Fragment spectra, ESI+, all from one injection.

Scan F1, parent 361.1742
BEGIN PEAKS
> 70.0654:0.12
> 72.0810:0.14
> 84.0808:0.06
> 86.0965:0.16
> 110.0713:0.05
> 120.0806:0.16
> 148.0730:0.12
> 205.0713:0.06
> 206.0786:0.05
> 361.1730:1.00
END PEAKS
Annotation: Small ions: 120.0806 C8H10N+, 110.0713 C5H8N3+, 86.0965 C5H12N+, 84.0808 C5H10N+, 72.0810 C4H10N+, 70.0654 C4H8N+. Formula: undetermined. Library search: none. Eluted at 3.0 min.

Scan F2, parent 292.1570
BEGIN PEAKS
> 84.0809:0.13
> 107.0855:0.11 = C8H11+
> 109.1012:0.44 = C8H13+
> 133.1011:0.28 = C10H13+
> 151.1118:1.00 = C10H15O+
> 169.1223:0.37 = C10H17O2+
> 179.1067:0.70 = C11H15O2+
> 197.1170:0.21 = C11H17O3+ (C2H9NOS lost)
> 215.1278:0.46 = C11H19O4+ (C2H7NS lost)
> 275.1306:0.59 = C13H23O4S+ (NH3 lost)
END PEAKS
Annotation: Ion C13H26NO4S+, likely [M+NH4]+ of C13H22O4S; structure open. (p = 0.77). Eluted at 3.1 min.

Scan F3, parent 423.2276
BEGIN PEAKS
> 72.0810:0.09 = C4H10N+
> 83.0858:0.09 = C6H11+
> 84.0809:0.13 = C5H10N+
> 86.0966:0.15 = C5H12N+
> 244.1332:0.18 = C15H18NO2+
> 294.1492:0.18 = C19H20NO2+
> 350.1989:0.20 = C22H26N2O2+•
> 363.2066:0.31 = C23H27N2O2+ (C2H4O2 lost)
> 408.2049:0.23 = C24H28N2O4+•
> 423.2285:1.00 = precursor
END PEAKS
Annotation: Ion C25H31N2O4+, likely [M+H]+ of C25H30N2O4; structure open. (p = 0.74). Eluted at 3.0 min.

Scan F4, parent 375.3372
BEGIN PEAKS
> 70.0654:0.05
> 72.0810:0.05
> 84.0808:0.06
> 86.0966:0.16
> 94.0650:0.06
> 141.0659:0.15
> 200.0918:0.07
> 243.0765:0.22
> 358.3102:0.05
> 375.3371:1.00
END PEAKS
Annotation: Composition C24H43N2O+; not identified further. A better scan would help confirm this. Eluted at 3.2 min.

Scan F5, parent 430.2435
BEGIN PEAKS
> 84.0808:0.10 = C5H10N+ tetrahydropyridinium (piperidine type)
> 86.0965:0.10 = C5H12N+
> 115.0390:0.11 = C5H7O3+
> 123.1168:0.27 = C9H15+
> 159.0652:0.24 = C7H11O4+
> 216.1232:1.00 = C10H18NO4+
> 255.1127:0.15
> 273.1233:0.91
> 305.1243:0.08
> 430.2437:0.30 = precursor
END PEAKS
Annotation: [M+H]+ of C21H35NO8, probably COC(=O)CCC(=O)OCCN1C(C)(C)CC(OC(=O)CCC(=O)OC)CC1(C)C. A better scan would help confirm this. (p = 0.72). Eluted at 3.1 min.
Structure candidates for C21H35NO8 [M+H]+, most likely first: COC(=O)CCC(=O)OCCN1C(C)(C)CC(OC(=O)CCC(=O)OC)CC1(C)C, p=0.72; not listed, p=0.28

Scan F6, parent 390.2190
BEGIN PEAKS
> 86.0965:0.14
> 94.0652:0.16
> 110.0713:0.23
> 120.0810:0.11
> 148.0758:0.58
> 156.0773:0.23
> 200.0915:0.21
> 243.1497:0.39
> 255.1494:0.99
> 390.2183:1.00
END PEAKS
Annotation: Small ions: 120.0810 C8H10N+, 110.0713 C5H8N3+, 94.0652 C6H8N+, 86.0965 C5H12N+. Formula: undetermined. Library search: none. Eluted at 2.9 min.

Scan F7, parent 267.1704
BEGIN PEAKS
> 70.0654:0.10 = C4H8N+
> 72.0811:0.04
> 120.0807:0.04
> 134.0602:0.15 = C8H8NO+
> 137.0792:0.04
> 140.0706:0.11 = C7H10NO2+
> 151.0865:0.03
> 152.0706:1.00 = C8H10NO2+
> 169.0972:0.07 = C8H13N2O2+ (C6H10O lost)
> 267.1709:0.60 = precursor
END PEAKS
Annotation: Ion C14H23N2O3+, likely [M+H]+ of C14H22N2O3; structure open. (p = 0.85). Eluted at 3.1 min.

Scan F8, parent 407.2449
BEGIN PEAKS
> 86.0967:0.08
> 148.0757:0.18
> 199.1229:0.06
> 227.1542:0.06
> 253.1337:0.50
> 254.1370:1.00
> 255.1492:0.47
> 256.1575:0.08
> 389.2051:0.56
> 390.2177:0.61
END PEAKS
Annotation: Precursor loses NH3 to 390.2177. Small ions: 86.0967 C5H12N+. Formula: undetermined. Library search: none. Eluted at 3.2 min.

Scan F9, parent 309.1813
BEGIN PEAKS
> 55.0548:0.13 = C4H7+
> 72.0811:0.05 = C4H10N+
> 83.0857:0.40 = C6H11+
> 84.0809:0.05 = C5H10N+
> 86.0967:0.09 = C5H12N+
> 126.0914:1.00 = C7H12NO+
> 166.0863:0.35 = C9H12NO2+
> 256.2145:0.05
> 291.1702:0.58 = C16H23N2O3+ (H2O lost)
> 309.1844:0.10 = precursor
END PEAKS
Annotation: Best ion formula, uncertain: C16H25N2O4+. The call may need more than this one scan. (p = 0.53). Eluted at 3.2 min.

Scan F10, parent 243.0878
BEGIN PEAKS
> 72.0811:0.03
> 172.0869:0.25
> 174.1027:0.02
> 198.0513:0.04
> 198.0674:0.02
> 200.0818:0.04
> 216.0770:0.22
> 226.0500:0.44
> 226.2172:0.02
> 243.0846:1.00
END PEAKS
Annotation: Precursor loses HCN to 216.0770. Small ions: 172.0869 C10H10N3+, 72.0811 C4H10N+. Formula: undetermined. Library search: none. Eluted at 3.3 min.

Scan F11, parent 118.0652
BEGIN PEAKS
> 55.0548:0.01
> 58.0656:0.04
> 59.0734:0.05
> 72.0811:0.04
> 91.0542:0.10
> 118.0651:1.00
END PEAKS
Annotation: Composition C8H8N+; not identified further. Eluted at 3.0 min.

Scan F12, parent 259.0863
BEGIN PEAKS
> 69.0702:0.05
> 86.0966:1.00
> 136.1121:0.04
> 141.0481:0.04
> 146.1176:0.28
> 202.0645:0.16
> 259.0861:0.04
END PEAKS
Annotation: Best ion formula, uncertain: C17H11N2O+. May be an in-source fragment. Some main peaks are unassigned, so the spectrum may be mixed. Eluted at 3.1 min.

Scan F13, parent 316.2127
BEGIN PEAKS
> 55.0183:0.07 = C3H3O+
> 86.0965:1.00 = C5H12N+
> 113.0597:0.11 = C6H9O2+
> 144.0443:0.04
> 146.1176:0.33 = C7H16NO2+
> 149.0962:0.15 = C10H13O+
> 163.1117:0.09 = C11H15O+
> 165.1275:0.05 = C11H17O+
> 191.1067:0.08
> 316.2112:0.34 = precursor
END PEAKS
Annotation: Best ion formula, uncertain: C16H30NO5+. A better scan would help confirm this. (p = 0.76). Eluted at 3.1 min.
Structure candidates for C16H29NO5 [M+H]+, most likely first: CC(C)CC(NC(=O)CCCCCCCCC(=O)O)C(=O)O (in silico), p=0.07; CCC(C)C(NC(=O)CCCCCCCCC(=O)O)C(=O)O (in silico), p=0.04; not listed, p=0.89

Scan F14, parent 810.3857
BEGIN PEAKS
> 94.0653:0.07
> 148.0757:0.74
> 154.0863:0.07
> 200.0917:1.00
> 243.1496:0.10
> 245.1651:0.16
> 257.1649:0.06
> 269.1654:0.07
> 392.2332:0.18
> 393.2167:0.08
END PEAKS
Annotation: Small ions: 154.0863 C8H12NO2+, 94.0653 C6H8N+. Formula: undetermined. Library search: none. Eluted at 3.1 min.

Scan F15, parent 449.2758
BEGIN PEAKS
> 70.0654:0.10 = C4H8N+
> 72.0811:0.12 = C4H10N+
> 84.0812:0.09 = C5H10N+
> 86.0965:0.26 = C5H12N+
> 110.0714:0.09 = C5H8N3+
> 168.1019:0.12 = C9H14NO2+
> 261.1598:0.16 = C15H21N2O2+
> 279.1695:0.08 = C15H23N2O3+
> 386.2448:0.21 = C22H32N3O3+ (CH5NO2 lost)
> 449.2746:1.00 = precursor
END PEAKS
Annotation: Best ion formula, uncertain: C23H37N4O5+. Another ion of the same compound would help confirm this. (p = 0.53). Eluted at 2.9 min.

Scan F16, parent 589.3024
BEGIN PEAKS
> 94.0652:0.15 = C6H8N+
> 148.0757:0.60 = C9H10NO+
> 170.0812:0.15 = C8H12NO3+
> 198.0760:0.61 = C9H12NO4+
> 200.0917:0.55 = C9H14NO4+
> 243.1493:0.33 = C15H19N2O+
> 255.1492:0.36 = C16H19N2O+
> 257.1649:0.27 = C16H21N2O+
> 345.1446:1.00 = C18H21N2O5+
> 390.2174:0.18 = C24H28N3O2+
END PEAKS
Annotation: [M+H]+ of C33H40N4O6; a weak lead is C=CC1=C(C)C(=O)NC1Cc1[nH]c(Cc2[nH]c3c(c2C)C(=O)CC3=C2NC(C(=O)O)C(C)C2CCC(=O)O)c(CC)c1C or something close to it. Likely class: Tetrapyrroles and derivatives. (p = 0.51). Eluted at 3.0 min.
Structure candidates for C33H40N4O6 [M+H]+, most likely first: C=CC1=C(C)C(=O)NC1Cc1[nH]c(Cc2[nH]c3c(c2C)C(=O)CC3=C2NC(C(=O)O)C(C)C2CCC(=O)O)c(CC)c1C, p=0.22; C=CC1=C(C)C(=O)NC1Cc1[nH]c(Cc2[nH]c3c(c2C)C(=O)CC3=C2NC(CC(=O)O)C(C)C2CC(=O)O)c(CC)c1C, p=0.04; not listed, p=0.74

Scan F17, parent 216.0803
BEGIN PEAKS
> 96.0682:0.11
> 114.0372:0.07 = C5H8NS+
> 128.0402:0.39
> 129.0480:0.27 = C5H9N2S+ (C3H5NO2 lost)
> 139.0324:0.05 = C6H7N2S+ (C2H7NO2 lost)
> 141.0481:1.00 = C6H9N2S+ (C2H5NO2 lost)
> 167.0273:0.07 = C7H7N2OS+ (CH7NO lost)
> 170.0745:0.08 = C7H12N3S+ (CH2O2 lost)
> 185.0379:0.49 = C7H9N2O2S+ (CH5N lost)
> 216.0802:0.48 = precursor
END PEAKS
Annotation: Tentatively Ovothiol B, CNC(Cc1c(S)ncn1C)C(=O)O (C8H13N3O2S, [M+H]+). (p = 0.56). Eluted at 3.1 min.
Structure candidates for C8H13N3O2S [M+H]+, most likely first: Ovothiol B, CNC(Cc1c(S)ncn1C)C(=O)O, p=0.56; not listed, p=0.44

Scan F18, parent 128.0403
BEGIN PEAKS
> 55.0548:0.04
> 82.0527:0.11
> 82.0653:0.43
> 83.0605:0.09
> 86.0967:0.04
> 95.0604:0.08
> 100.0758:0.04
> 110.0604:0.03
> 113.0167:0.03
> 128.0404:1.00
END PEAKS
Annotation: Small ions: 95.0604 C5H7N2+, 83.0605 C4H7N2+, 82.0653 C5H8N+. Formula: undetermined. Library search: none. Eluted at 3.1 min.

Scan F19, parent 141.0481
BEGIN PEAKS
> 68.0498:0.02 = C4H6N+ (C2H3NS lost)
> 95.0604:0.16 = C5H7N2+ (CH2S lost)
> 96.0684:0.06
> 97.0761:0.03 = C5H9N2+ (CS lost)
> 100.0214:0.03 = C4H6NS+ (C2H3N lost)
> 108.0683:0.02 = C6H8N2+•
> 113.9638:0.03
> 114.0372:0.03 = C5H8NS+ (HCN lost)
> 123.0554:0.04
> 141.0481:1.00 = precursor
END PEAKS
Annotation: Best ion formula, uncertain: C6H9N2S+. (p = 0.67). Eluted at 3.0 min.

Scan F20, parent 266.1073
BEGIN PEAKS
> 121.0650:0.04
> 134.0463:0.04 = C5H4N5+
> 165.0231:0.04
> 182.0495:1.00 = C6H8N5S+ (C5H8O lost)
> 194.0490:0.09 = C7H8N5S+ (C4H8O lost)
> 231.0698:0.12 = C11H11N4S+ (H2O + NH3 lost)
> 248.0963:0.44 = C11H14N5S+ (H2O lost)
> 266.1075:0.87 = precursor
END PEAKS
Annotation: [M+H]+ of C11H15N5OS, probably CSc1nc(NCC=C(C)CO)c2[nH]cnc2n1. (p = 0.79). Eluted at 3.0 min.
Structure candidates for C11H15N5OS [M+H]+, most likely first: CSc1nc(NCC=C(C)CO)c2[nH]cnc2n1, p=0.79; not listed, p=0.21

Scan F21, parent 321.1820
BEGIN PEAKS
> 83.0858:0.14 = C6H11+
> 108.0808:0.21 = C7H10N+
> 126.0914:0.29 = C7H12NO+
> 134.0965:0.15 = C9H12N+
> 136.0759:0.09 = C8H10NO+
> 178.0861:0.09 = C10H12NO2+
> 196.0969:1.00 = C10H14NO3+
> 261.1602:0.14 = C15H21N2O2+ (C2H4O2 lost)
> 303.1693:0.12
> 321.1784:0.36 = precursor
END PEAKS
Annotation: Best ion formula, uncertain: C17H25N2O4+. (p = 0.81). Eluted at 3.2 min.

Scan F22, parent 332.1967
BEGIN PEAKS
> 72.0810:0.05 = C4H10N+
> 86.0964:0.08 = C5H12N+
> 101.0597:0.07 = C5H9O2+
> 113.0597:0.11 = C6H9O2+
> 120.0807:0.05 = C8H10N+
> 161.1075:0.04 = C10H13N2+
> 166.0865:0.05 = C9H12NO2+
> 207.1129:0.49 = C11H15N2O2+
> 208.1207:1.00 = C11H16N2O2+•
> 332.1973:0.54 = precursor
END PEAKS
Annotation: Best ion formula, uncertain: C18H26N3O3+. Another ion of the same compound would help confirm this. (p = 0.73). Eluted at 3.0 min.

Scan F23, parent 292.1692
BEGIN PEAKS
> 60.0812:0.06 = C3H10N+
> 76.0219:0.09 = C2H6NS+
> 84.0809:0.26 = C5H10N+
> 86.0964:0.05 = C5H12N+
> 130.0862:0.15 = C6H12NO2+
> 170.0638:0.03
> 189.1600:0.04 = C9H21N2O2+
> 233.0955:0.07 = C9H17N2O3S+ (C3H9N lost)
> 275.1428:0.09 = C12H23N2O3S+ (NH3 lost)
> 292.1692:1.00 = precursor
END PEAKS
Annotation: Ion C12H26N3O3S+, likely [M]+ of C12H26N3O3S; structure open. (p = 0.89). Eluted at 3.0 min.
Structure candidates for C12H26N3O3S [M]+, most likely first: C[N+](C)(C)CCCCC(NC(=O)C(N)CS)C(=O)O (in silico), p=0.21; not listed, p=0.79

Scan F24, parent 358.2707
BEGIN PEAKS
> 70.0654:0.08 = C4H8N+
> 72.0811:0.09 = C4H10N+
> 83.0859:0.06 = C6H11+
> 84.0808:0.05 = C5H10N+
> 86.0965:1.00 = C5H12N+
> 126.0916:0.27 = C7H12NO+
> 199.1802:0.38 = C11H23N2O+
> 227.1761:0.11 = C12H23N2O2+
> 245.1860:0.05 = C12H25N2O3+
> 299.1754:0.05
END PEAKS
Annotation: Ion C18H36N3O4+, likely [M+H]+ of C18H35N3O4; structure open. (p = 0.93). Eluted at 3.1 min.
Structure candidates for C18H35N3O4 [M+H]+, most likely first: Leu-leu-leu, CC(C)CC(N)C(=O)NC(CC(C)C)C(=O)NC(CC(C)C)C(=O)O, p=0.15; Ile-Ile-Ile, CCC(C)C(N)C(=O)NC(C(=O)NC(C(=O)O)C(C)CC)C(C)CC, p=0.04; not listed, p=0.81

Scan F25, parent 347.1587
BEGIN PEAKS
> 72.0812:0.15 = C4H10N+
> 84.0810:0.16 = C5H10N+
> 86.0964:0.22 = C5H12N+
> 120.0811:0.10 = C8H10N+
> 129.1022:0.13 = C6H13N2O+
> 148.0758:0.25 = C9H10NO+
> 200.0918:0.20 = C9H14NO4+
> 204.0636:0.33 = C9H11NNaO3+
> 222.0741:0.15 = C9H13NNaO4+
> 347.1579:1.00 = precursor
END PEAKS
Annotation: Best ion formula, uncertain: C16H24N2NaO5+. A better scan would help confirm this. (p = 0.54). Eluted at 2.9 min.

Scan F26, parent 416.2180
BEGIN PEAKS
> 70.0653:0.03
> 72.0810:0.05 = C4H10N+
> 83.0857:0.03
> 86.0964:0.08 = C5H12N+
> 126.0913:0.07 = C7H12NO+
> 255.1124:0.12 = C15H15N2O2+
> 273.1233:1.00 = C15H17N2O3+
> 274.1076:0.04 = C15H16NO4+
> 416.2193:0.11 = precursor
END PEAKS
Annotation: Best ion formula, uncertain: C22H30N3O5+. (p = 0.66). Eluted at 3.1 min.

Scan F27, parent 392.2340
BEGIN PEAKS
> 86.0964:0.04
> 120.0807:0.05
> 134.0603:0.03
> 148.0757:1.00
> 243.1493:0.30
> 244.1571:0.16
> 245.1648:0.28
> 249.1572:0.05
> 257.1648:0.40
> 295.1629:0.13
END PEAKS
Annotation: Small ions: 120.0807 C8H10N+. Formula candidates: C24H30N3O2+ (score 0.15, explains 69%). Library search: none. Eluted at 3.2 min.

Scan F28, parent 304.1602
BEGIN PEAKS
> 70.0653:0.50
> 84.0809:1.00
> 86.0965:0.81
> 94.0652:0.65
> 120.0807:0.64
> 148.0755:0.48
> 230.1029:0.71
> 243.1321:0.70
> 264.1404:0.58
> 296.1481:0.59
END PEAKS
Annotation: Small ions: 94.0652 C6H8N+, 86.0965 C5H12N+, 84.0809 C5H10N+, 70.0653 C4H8N+. Formula: undetermined. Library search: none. Eluted at 3.0 min.

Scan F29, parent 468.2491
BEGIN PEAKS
> 86.0965:0.04 = C5H12N+
> 94.0651:0.08 = C6H8N+
> 134.0603:0.07 = C8H8NO+
> 134.0965:0.45 = C9H12N+
> 136.0757:0.06 = C8H10NO+
> 136.1122:0.13 = C9H14N+
> 148.0757:0.08 = C9H10NO+
> 200.0917:0.15 = C9H14NO4+
> 227.1547:0.14 = C15H19N2+
> 269.1649:1.00 = C17H21N2O+
END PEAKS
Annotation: [M+H]+ of C26H33N3O5; a weak lead is COc1cc(C=CC(=O)NCCCCN(CCCN)C(=O)C=Cc2ccc(O)cc2)ccc1O or something close to it. A better scan would help confirm this. (p = 0.51). Eluted at 3.2 min.
Structure candidates for C26H33N3O5 [M+H]+, most likely first: COc1cc(C=CC(=O)NCCCCN(CCCN)C(=O)C=Cc2ccc(O)cc2)ccc1O, p=0.10; COc1cc(C=CC(=O)NCCCCNCCCNC(=O)C=Cc2ccc(O)cc2)ccc1O, p=0.09; COc1cc(C=CC(=O)N(CCCCN)CCCNC(=O)C=Cc2ccc(O)cc2)ccc1O, p=0.08; COc1cc(C=CC(=O)NCCCNCCCCNC(=O)C=Cc2ccc(O)cc2)ccc1O, p=0.04; not listed, p=0.69

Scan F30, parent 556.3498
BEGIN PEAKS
> 70.0655:0.12 = C4H8N+
> 86.0964:0.08 = C5H12N+
> 99.0917:0.16 = C5H11N2+
> 176.1072:0.09 = C11H14NO+
> 180.1020:0.09 = C10H14NO2+
> 193.0970:0.05 = C10H13N2O2+
> 195.1129:1.00 = C10H15N2O2+
> 247.1439:0.07 = C14H19N2O2+
> 261.1593:0.06 = C15H21N2O2+
> 556.3499:0.37 = precursor
END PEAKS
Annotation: Best ion formula, uncertain: C30H46N5O5+. (p = 0.56). Eluted at 3.3 min.

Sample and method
Source given for the study: environmental samples
Instrument: Q Exactive
Study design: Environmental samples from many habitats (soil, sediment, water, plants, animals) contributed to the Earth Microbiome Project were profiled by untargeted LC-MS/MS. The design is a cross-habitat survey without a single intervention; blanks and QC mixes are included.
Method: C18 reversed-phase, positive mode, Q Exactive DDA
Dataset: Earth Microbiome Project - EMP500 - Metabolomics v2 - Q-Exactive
